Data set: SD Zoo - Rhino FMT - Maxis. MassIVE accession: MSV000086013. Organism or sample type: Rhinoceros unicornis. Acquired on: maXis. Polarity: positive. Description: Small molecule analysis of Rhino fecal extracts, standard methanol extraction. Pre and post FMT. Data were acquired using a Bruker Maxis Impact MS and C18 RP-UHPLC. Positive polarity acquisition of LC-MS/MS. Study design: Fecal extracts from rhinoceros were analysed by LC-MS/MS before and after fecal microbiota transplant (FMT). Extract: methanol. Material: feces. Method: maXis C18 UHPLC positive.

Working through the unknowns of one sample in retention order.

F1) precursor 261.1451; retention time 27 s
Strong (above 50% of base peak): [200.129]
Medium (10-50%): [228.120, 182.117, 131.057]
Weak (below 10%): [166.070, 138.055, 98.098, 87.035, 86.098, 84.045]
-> Small ions: 84.045 C4H6NO+. Tentative formulas, best first: C11H21N2O5+, score 0.18. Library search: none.

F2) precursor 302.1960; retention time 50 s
Strong (above 50% of base peak): [102.092 [C5H12NO+]]
Medium (10-50%): [302.196 [C15H28NO5+ (precursor)], 123.116, 81.071 [C6H9+]]
Weak (below 10%): [161.065, 128.107 [C7H14NO+], 124.120, 103.093, 95.084, 84.080 [C5H10N+]]
-> Ion formula probably C15H28NO5+. A better scan would help confirm this.

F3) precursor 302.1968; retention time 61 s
Strong (above 50% of base peak): [102.092 [C5H12NO+]]
Medium (10-50%): [302.195 [C15H28NO5+ (precursor)], 128.107 [C7H14NO+], 123.117 [C9H15+], 81.071 [C6H9+]]
Weak (below 10%): [124.119, 103.095, 101.025, 95.087, 84.082 [C5H10N+]]
-> [M+H]+ of C15H27NO5; best candidate, uncertain: CC1(C)CC(OC(=O)CCC(=O)O)CC(C)(C)N1CCO.
Chance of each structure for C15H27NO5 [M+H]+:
- CC1(C)CC(OC(=O)CCC(=O)O)CC(C)(C)N1CCO 0.66
- CC1(C)CC(O)CC(C)(C)N1CCOC(=O)CCC(=O)O 0.05
- CCON1C(C)(C)CC(OC(=O)CCC(=O)O)CC1(C)C 0.04
- CC(O)N1C(C)(C)CC(OC(=O)CCC(=O)O)CC1(C)C 0.03
- not listed 0.22

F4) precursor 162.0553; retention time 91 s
Strong (above 50% of base peak): [144.045 [C9H6NO+]]
Medium (10-50%): [162.056 [C9H8NO2+ (precursor)], 145.049, 144.081, 143.072, 116.051 [C8H6N+]]
Weak (below 10%): [117.036, 115.056, 91.055 [C7H7+], 89.038 [C7H5+]]
-> Likely formula C9H7NO2 ([M+H]+, ion C9H8NO2+). A better scan would help confirm this.
Chance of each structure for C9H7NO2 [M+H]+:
- 2,8-Quinolinediol, O=c1ccc2cccc(O)c2[nH]1 0.07
- quinoline-2,6-diol, Oc1ccc2nc(O)ccc2c1 0.07
- 2,4-Quinolinediol, Oc1cc(O)c2ccccc2n1 0.05
- 1,5-isoquinolinediol, O=c1[nH]ccc2c(O)cccc12 0.05
- 7-hydroxy-1H-quinolin-2-one, O=c1ccc2ccc(O)cc2[nH]1 0.03
- not listed 0.73

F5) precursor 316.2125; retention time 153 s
Strong (above 50% of base peak): [102.092 [C5H12NO+]]
Medium (10-50%): [316.214 [C16H30NO5+ (precursor)], 128.108 [C7H14NO+], 123.117 [C9H15+], 115.039 [C5H7O3+], 81.071 [C6H9+]]
Weak (below 10%): [124.120, 103.096, 95.086 [C7H11+], 84.082 [C5H10N+]]
-> Likely formula C16H29NO5 ([M+H]+, ion C16H30NO5+).
Chance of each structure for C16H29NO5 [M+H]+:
- COC(=O)CCC(=O)OCCN1C(C)(C)CC(O)CC1(C)C 0.11
- CC1(C)CC(OC(=O)CCCC(=O)O)CC(C)(C)N1CCO (in silico) 0.03
- COC(=O)CCC(=O)OC1CC(C)(C)N(CCO)C(C)(C)C1 (in silico) 0.03
- not listed 0.83

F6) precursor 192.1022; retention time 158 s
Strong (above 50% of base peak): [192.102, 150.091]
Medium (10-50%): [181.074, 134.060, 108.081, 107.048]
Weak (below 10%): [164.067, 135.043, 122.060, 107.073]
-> Ion formula C11H14NO2+; adduct and structure open. A better scan would help confirm this.

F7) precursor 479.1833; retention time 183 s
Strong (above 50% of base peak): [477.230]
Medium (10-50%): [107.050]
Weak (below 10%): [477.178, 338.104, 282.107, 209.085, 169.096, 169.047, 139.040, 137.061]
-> Small ions: 139.040 C7H7O3+, 137.061 C8H9O2+, 107.050 C7H7O+. Formula: undetermined. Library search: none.

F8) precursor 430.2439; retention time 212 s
Strong (above 50% of base peak): [216.123 [C10H18NO4+]]
Medium (10-50%): [430.248 [C21H36NO8+ (precursor)], 217.125, 159.065 [C7H11O4+ (*CCOC(=O)CCC(=O)OC)]]
Weak (below 10%): [327.053, 273.122, 227.057, 160.070, 123.119, 102.093]
-> Likely COC(=O)CCC(=O)OCCN1C(C)(C)CC(OC(=O)CCC(=O)OC)CC1(C)C (C21H35NO8, [M+H]+).
Chance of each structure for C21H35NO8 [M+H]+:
- COC(=O)CCC(=O)OCCN1C(C)(C)CC(OC(=O)CCC(=O)OC)CC1(C)C 0.74
- not listed 0.26
